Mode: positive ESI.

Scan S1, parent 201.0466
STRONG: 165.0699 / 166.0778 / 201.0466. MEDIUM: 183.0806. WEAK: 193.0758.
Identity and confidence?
Precursor loses HCl to 165.0699. [M+H-H2O]+ of C13H11ClO; best candidate, uncertain: 4-Chlorobenzhydrol, OC(c1ccccc1)c1ccc(Cl)cc1. Class: Benzene and substituted derivatives. tR 4.3 min.
Candidates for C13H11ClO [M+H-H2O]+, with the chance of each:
4-Chlorobenzhydrol, OC(c1ccccc1)c1ccc(Cl)cc1: 56%
something else: 44%

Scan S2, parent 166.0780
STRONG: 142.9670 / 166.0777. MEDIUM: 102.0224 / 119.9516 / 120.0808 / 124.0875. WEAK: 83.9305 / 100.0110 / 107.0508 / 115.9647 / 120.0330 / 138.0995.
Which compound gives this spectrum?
No confident formula. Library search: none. tR 4.4 min.

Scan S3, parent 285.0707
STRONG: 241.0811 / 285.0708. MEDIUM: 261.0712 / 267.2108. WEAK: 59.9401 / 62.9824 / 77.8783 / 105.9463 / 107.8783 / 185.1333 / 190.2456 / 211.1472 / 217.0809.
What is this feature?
Precursor loses CO2 to 241.0811. Ranked ion formulas (unconfirmed): C14H18ClO2S+ (score 0.24, explains 46%); C13H18O3PS+ (score 0.11, explains 45%). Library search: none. tR 4.4 min.

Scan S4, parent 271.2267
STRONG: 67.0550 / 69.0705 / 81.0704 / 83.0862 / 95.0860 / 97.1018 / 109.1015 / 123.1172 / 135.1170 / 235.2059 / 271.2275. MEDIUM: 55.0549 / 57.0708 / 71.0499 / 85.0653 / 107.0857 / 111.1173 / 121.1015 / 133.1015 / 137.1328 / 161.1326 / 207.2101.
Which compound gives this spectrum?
Precursor loses 2 H2O to 235.2059, CH2O2 + H2O to 207.2101. Assigned ions: 109.1015 C8H13+, 95.0860 C7H11+, 83.0862 C6H11+, 69.0705 C5H9+. Ion formula C16H31O3+; adduct and structure open. tR 6.3 min.

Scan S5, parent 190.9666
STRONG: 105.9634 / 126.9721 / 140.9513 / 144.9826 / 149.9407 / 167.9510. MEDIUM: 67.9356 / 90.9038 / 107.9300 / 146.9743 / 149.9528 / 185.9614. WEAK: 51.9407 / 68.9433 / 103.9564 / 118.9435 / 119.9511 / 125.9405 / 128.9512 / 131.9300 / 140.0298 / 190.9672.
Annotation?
Likely inorganic or metal-containing ion. tR 12.0 min.

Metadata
Organism: Homo sapiens
Mass spectrometer: Q Exactive
Clinical group: healthy
Method: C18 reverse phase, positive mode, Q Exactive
Material: blood plasma
Extract: methanol-water (4:1)
Title: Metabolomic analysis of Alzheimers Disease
